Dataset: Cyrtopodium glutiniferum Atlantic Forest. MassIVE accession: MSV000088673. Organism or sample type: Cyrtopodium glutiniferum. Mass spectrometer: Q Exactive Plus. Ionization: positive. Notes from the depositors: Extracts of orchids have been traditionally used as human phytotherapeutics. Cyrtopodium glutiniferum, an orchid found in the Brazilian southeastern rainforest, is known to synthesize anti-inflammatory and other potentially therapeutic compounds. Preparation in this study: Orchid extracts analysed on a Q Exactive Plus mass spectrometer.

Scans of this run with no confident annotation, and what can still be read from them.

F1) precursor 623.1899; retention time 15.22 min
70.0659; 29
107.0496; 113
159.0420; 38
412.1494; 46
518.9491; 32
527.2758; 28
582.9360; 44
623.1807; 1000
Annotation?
Low-mass fragments fit 107.0496 C7H7O+, 70.0659 C4H8N+. Often a marker: 70.0659 (proline immonium); isomers are possible. No confident formula. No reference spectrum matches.

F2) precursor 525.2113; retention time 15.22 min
81.0707; 12 <C6H9+>
104.1070; 13
107.0497; 16 <C7H7O+>
116.9865; 15
184.0744; 20 <C9H12O4+•>
275.1440; 13 <C20H19O+>
303.0133; 24 <C12H8NaO8+>
339.7597; 12
345.2378; 22
411.6756; 13
481.2180; 63
507.2010; 180 <C27H32NaO8+>
508.2063; 51
525.2110; 1000 <C27H34NaO9+ precursor>
Which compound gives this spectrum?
Ion formula probably C27H34NaO9+. A better scan would help confirm this. Confidence 0.73.

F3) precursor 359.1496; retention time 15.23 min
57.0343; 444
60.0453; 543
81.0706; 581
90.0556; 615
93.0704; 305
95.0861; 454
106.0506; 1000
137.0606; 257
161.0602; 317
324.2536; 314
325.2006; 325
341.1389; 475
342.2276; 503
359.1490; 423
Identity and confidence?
Ion formula probably C20H23O6+.

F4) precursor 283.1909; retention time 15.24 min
67.0550; 259 <C5H7+>
81.0706; 304 <C6H9+>
89.0604; 995
93.0704; 249 <C7H9+>
95.0862; 311 <C7H11+>
114.9619; 1000
121.0652; 199 <C8H9O+>
125.0966; 194 <C8H13O+>
133.0867; 430
147.0444; 299 <C9H7O2+>
171.0242; 246
247.1699; 220 <C16H23O2+>
265.1809; 558 <C16H25O3+>
283.1898; 194 <C16H27O4+ precursor>
Which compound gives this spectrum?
C16H27O4+; most likely C16H26O4 as [M+H]+. No structure assigned. Confidence 0.86.

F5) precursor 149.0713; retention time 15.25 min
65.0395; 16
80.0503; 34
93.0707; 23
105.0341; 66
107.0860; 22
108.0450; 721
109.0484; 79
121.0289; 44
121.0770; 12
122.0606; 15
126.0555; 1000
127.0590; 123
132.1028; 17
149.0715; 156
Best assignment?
Ion formula probably C8H9N2O+. Much of the strong signal is not assigned to this ion.

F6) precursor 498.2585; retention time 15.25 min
112.0375; 154 <C3H7NNaO2+>
157.0656; 15
211.1066; 16
237.0856; 41 <C9H14N2NaO4+>
268.1313; 41
296.1271; 62 <C16H19NNaO3+>
314.1375; 46 <C16H21NNaO4+>
367.1639; 418 <C19H24N2NaO4+>
368.1664; 105
385.1744; 243 <C19H26N2NaO5+>
386.1786; 60
480.2481; 186 <C25H35N3NaO5+>
481.2513; 64
498.2593; 1000 <C25H37N3NaO6+ precursor>
Which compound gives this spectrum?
C25H37N3NaO6+; most likely C25H37N3O6 as [M+Na]+. No structure assigned. Confidence 0.77.

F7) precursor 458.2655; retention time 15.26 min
72.0817; 49 <C4H10N+>
86.0972; 88 <C5H12N+>
128.0624; 29
129.0705; 121 <C10H9+>
132.1024; 37
157.0653; 1000 <C11H9O+>
158.0686; 141
203.1405; 38
228.1390; 139 <C15H18NO+>
229.1420; 28
256.1339; 408 <C16H18NO2+>
257.1374; 75
327.1715; 29
440.2554; 16
Best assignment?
C25H36N3O5+; most likely C25H35N3O5 as [M+H]+. No structure assigned. Confidence 0.78.

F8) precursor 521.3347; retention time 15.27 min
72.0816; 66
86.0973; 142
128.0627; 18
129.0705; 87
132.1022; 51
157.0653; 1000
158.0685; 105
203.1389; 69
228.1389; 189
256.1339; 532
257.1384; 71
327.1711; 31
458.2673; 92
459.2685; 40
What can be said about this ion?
Low-mass fragments fit 157.0653 C11H9O+, 132.1022 C6H14NO2+, 129.0705 C10H9+, 86.0973 C5H12N+, 72.0816 C4H10N+. No confident formula. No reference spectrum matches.

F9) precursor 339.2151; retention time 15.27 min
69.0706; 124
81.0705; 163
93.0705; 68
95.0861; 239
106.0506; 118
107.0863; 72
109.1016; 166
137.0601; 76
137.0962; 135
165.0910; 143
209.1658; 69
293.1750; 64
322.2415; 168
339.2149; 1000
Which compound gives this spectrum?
Precursor loses C2H6O to 293.1750. Low-mass fragments fit 109.1016 C8H13+, 107.0863 C8H11+, 106.0506 C3H8NO3+, 95.0861 C7H11+, 93.0705 C7H9+, 81.0705 C6H9+, 69.0706 C5H9+. No confident formula. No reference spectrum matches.

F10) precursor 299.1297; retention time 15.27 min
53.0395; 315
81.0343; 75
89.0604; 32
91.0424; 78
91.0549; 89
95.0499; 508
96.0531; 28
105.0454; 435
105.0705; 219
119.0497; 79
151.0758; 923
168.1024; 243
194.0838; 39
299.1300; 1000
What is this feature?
Composition C19H15N4+; not identified further.

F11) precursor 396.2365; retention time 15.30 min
56.0503; 57 <C3H6N+>
60.0453; 31 <C2H6NO+>
74.0609; 161 <C3H8NO+>
81.0706; 30 <C6H9+>
102.0558; 122 <C4H8NO2+>
107.0859; 32 <C8H11+>
110.0720; 52
120.0662; 193 <C4H10NO3+>
121.1016; 59 <C9H13+>
273.1854; 33 <C18H25O2+>
291.1943; 82 <C16H28NaO3+>
378.2249; 118
378.2680; 125
396.2357; 1000 <C19H35NNaO6+ precursor>
Annotation?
C19H35NNaO6+; most likely C19H35NO6 as [M+Na]+. No structure assigned. Confidence 0.81.
Possible structures for C19H35NO6 [M+Na]+ (probability): O=C(O)CCCCCCCCCCCCCCC(=O)NC(CO)C(=O)O (in silico) (10%); 3-hydroxytetradecanoyl glutamic acid, CCCCCCCCCCCC(O)CC(=O)NC(CCC(=O)O)C(=O)O (in silico) (3%); not listed (87%)

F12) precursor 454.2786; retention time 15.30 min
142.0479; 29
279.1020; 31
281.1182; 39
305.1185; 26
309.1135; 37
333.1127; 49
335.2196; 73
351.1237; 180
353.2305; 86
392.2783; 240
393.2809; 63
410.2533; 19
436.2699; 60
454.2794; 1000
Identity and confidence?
C22H41NNaO7+; most likely C22H41NO7 as [M+Na]+. No structure assigned.

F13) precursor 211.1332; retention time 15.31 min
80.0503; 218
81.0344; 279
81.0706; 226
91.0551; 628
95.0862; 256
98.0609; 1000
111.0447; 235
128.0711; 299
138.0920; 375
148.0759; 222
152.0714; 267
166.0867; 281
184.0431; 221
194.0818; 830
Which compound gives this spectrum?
Low-mass fragments fit 152.0714 C8H10NO2+, 138.0920 C8H12NO+, 111.0447 C6H7O2+, 95.0862 C7H11+, 91.0551 C7H7+, 81.0706 C6H9+. Often a marker: 91.0551 (benzyl or tropylium); isomers are possible. No confident formula. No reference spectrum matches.

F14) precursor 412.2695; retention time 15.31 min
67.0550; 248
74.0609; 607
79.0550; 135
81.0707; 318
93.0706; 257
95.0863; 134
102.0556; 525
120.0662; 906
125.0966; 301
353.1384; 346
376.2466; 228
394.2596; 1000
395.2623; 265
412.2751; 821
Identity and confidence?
Precursor loses H2O to 394.2596. Low-mass fragments fit 125.0966 C8H13O+, 120.0662 C4H10NO3+, 102.0556 C4H8NO2+, 95.0863 C7H11+, 93.0706 C7H9+, 81.0707 C6H9+, 79.0550 C6H7+, 67.0550 C5H7+. No confident formula. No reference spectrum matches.

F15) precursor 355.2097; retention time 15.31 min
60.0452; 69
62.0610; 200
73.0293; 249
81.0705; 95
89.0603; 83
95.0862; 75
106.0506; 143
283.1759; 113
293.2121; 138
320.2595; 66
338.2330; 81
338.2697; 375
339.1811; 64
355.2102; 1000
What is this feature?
Ion formula probably C17H32NaO6+.

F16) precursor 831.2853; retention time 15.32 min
137.0603; 35 <C8H9O2+>
205.0478; 739 <C9H10NaO4+>
206.0515; 73
218.0566; 59
232.0714; 77 <C11H13NaO4+•>
249.0763; 11
404.7318; 11
415.1372; 69
421.1276; 40 <C22H22NaO7+>
429.1526; 107
430.1581; 21
551.4246; 12
776.7786; 12
831.2852; 1000 <C42H48NaO16+ precursor>
What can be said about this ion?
C42H48NaO16+; most likely C42H48O16 as [M+Na]+. No structure assigned. Confidence 0.84.
Possible structures for C42H48O16 [M+Na]+ (probability): COc1cc(C(O)C(CO)Oc2c(OC)cc(C(O)C(CO)Oc3c(OC)cc(C4Oc5c(OC)cc(C=CC=O)cc5C4CO)cc3OC)cc2OC)ccc1O (28%); COc1cc(C(O)C(CO)Oc2c(OC)cc(C3Oc4c(OC)cc(C=CC=O)cc4C3CO)cc2OC)ccc1OC(CO)C(O)c1cc(OC)c(O)c(OC)c1 (in silico) (8%); not listed (64%)

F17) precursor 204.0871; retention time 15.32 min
57.0709; 268 <C4H9+>
69.0344; 471 <C4H5O+>
81.0343; 460 <C5H5O+>
85.0292; 944 <C4H5O2+>
87.0449; 281 <C4H7O2+>
97.0292; 723 <C5H5O2+>
109.0291; 360 <C6H5O2+>
126.0556; 426 <C6H8NO2+>
127.0397; 414 <C6H7O3+>
144.0664; 389 <C6H10NO3+>
145.0655; 377
149.0238; 1000
187.0873; 470
204.0858; 243 <C8H14NO5+ precursor>
What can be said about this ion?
Ion formula probably C8H14NO5+. Confidence 0.79.
Possible structures for C8H15NO6 [M+H-H2O]+ (probability): N-Acetyl-glucopyranosylamine, CC(=O)NC1OC(CO)C(O)C(O)C1O (22%); not listed (78%)

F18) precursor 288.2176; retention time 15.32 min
67.0550; 574 <C5H7+>
81.0706; 583 <C6H9+>
83.0498; 684 <C5H7O+>
90.9774; 1000
91.0551; 303 <C7H7+>
95.0861; 633 <C7H11+>
105.0704; 319 <C8H9+>
107.0498; 556 <C7H7O+>
109.1017; 517 <C8H13+>
119.0859; 341 <C9H11+>
159.0808; 710
243.1596; 816 <C13H23O4+>
257.0825; 323
271.1703; 633
Best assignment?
Ion formula probably C15H30NO4+. Confidence 0.63.

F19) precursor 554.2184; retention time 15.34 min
91.0550; 60 <C7H7+>
119.0498; 34
121.0653; 71 <C8H9O+>
151.0759; 150 <C9H11O2+>
209.0970; 32
222.0677; 62
232.0524; 34
237.0918; 143 <C16H13O2+>
250.0629; 62
265.0868; 1000 <C17H13O3+>
266.0900; 186
389.1385; 89
417.1366; 46 <C25H21O6+>
554.2185; 408 <C33H32NO7+ precursor>
Identity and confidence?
Ion formula probably C33H32NO7+. Confidence 0.82.

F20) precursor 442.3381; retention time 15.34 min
57.0343; 28
59.0501; 1000 <C3H7O+>
60.0536; 24
84.0814; 108
95.0862; 32
117.0917; 352 <C6H13O2+>
130.0867; 189
165.0918; 26
175.1339; 141 <C9H19O3+>
233.1749; 82
251.1866; 27
425.3125; 299 <C21H45O8+>
426.3138; 83
442.3326; 63
Identity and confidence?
Likely PPG (7), CC(O)COC(C)COC(C)COC(C)COC(C)COC(C)COC(C)CO (C21H44O8, [M+NH4]+). Likely class: Organooxygen compounds. Confidence 0.82.
Possible structures for C21H44O8 [M+NH4]+ (probability): PPG (7), CC(O)COC(C)COC(C)COC(C)COC(C)COC(C)COC(C)CO (82%); CC(O)COCC(C)OCC(C)OCC(C)OCC(C)OCC(C)OCC(C)O (3%); not listed (15%)

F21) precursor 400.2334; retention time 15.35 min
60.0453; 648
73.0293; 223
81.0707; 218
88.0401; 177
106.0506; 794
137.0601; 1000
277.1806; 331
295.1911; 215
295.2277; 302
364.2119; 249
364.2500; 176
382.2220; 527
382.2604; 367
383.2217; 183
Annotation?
Low-mass fragments fit 106.0506 C3H8NO3+, 88.0401 C3H6NO2+, 81.0707 C6H9+, 73.0293 C3H5O2+. No confident formula. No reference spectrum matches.

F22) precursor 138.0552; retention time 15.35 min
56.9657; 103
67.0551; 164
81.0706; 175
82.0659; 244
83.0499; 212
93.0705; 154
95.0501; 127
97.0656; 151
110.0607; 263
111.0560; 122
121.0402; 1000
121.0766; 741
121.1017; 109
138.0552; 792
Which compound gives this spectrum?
Ion formula probably C7H8NO2+. Much of the strong signal is not assigned to this ion.

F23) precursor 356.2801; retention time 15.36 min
62.0610; 644 <C2H8NO+>
71.0862; 131 <C5H11+>
73.0293; 349 <C3H5O2+>
81.0705; 157 <C6H9+>
89.0603; 159
91.0549; 123 <C7H7+>
93.0706; 122 <C7H9+>
95.0861; 156 <C7H11+>
137.0598; 126 <C8H9O2+>
293.2103; 225
320.2597; 224 <C20H34NO2+>
338.2698; 1000 <C20H36NO3+>
339.2740; 205
356.2830; 251 <C20H38NO4+ precursor>
Which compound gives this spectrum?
C20H38NO4+; most likely C20H37NO4 as [M+H]+. No structure assigned. Confidence 0.76.

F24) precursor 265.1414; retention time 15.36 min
67.0552; 332 <C5H7+>
79.0549; 102 <C6H7+>
81.0342; 104 <C5H5O+>
81.0706; 355 <C6H9+>
91.0548; 109 <C7H7+>
95.0862; 563 <C7H11+>
107.0864; 209 <C8H11+>
109.1018; 381 <C8H13+>
135.0809; 94 <C9H11O+>
145.0653; 81 <C10H9O+>
159.0686; 95
205.0868; 105
247.1693; 87
265.1425; 1000 <C13H22NaO4+ precursor>
What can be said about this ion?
C13H22NaO4+; most likely C13H22O4 as [M+Na]+. No structure assigned. Confidence 0.75.

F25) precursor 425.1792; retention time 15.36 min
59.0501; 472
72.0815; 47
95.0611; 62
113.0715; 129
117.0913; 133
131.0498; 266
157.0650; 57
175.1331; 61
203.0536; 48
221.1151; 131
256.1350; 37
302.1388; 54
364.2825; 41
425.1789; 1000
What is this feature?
Low-mass fragments fit 117.0913 C6H13O2+, 113.0715 C5H9N2O+, 95.0611 C5H7N2+, 72.0815 C4H10N+. No confident formula. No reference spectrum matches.

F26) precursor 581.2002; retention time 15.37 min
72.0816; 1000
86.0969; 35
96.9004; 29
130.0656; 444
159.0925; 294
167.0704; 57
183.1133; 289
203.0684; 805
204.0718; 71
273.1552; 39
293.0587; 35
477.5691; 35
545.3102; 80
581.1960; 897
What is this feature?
Low-mass fragments fit 159.0925 C10H11N2+, 130.0656 C9H8N+, 72.0816 C4H10N+. Often a marker: 159.0925 (tryptophan immonium), 130.0656 (indole methylene); isomers are possible. No confident formula. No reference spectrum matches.

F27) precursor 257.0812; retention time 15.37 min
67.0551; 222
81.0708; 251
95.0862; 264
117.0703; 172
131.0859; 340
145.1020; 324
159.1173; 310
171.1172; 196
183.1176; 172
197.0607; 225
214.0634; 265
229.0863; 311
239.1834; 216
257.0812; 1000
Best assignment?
Composition C15H13O4+; not identified further.

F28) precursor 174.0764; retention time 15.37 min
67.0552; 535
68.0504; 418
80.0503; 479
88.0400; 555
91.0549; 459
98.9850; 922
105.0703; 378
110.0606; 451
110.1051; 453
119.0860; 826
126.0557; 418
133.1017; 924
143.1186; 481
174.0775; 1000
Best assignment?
Ion formula probably C7H12NO4+.

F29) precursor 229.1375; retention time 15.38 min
70.0661; 54 <C4H8N+>
81.0342; 27
83.0863; 150 <C6H11+ (piece *C1CCCCC1)>
86.0067; 34
86.0608; 42 <C4H8NO+ (piece *N1CCOCC1)>
88.0764; 1000 <C4H10NO+ (piece *N1CCOCC1)>
89.0797; 48
98.0609; 81 <C5H8NO+>
105.0707; 47 <C8H9+>
130.0326; 275 <C5H8NOS+ (piece *C(=S)N1CCOCC1)>
151.0875; 27
174.1860; 58
194.0813; 31
229.1383; 206 <C11H21N2OS+ precursor>
What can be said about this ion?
Likely N-cyclohexylmorpholine-4-carbothioamide, S=C(NC1CCCCC1)N1CCOCC1 (C11H20N2OS, [M+H]+). Likely class: Oxazinanes. Confidence 0.72.
Possible structures for C11H20N2OS [M+H]+ (probability): N-cyclohexylmorpholine-4-carbothioamide, S=C(NC1CCCCC1)N1CCOCC1 (72%); not listed (28%)
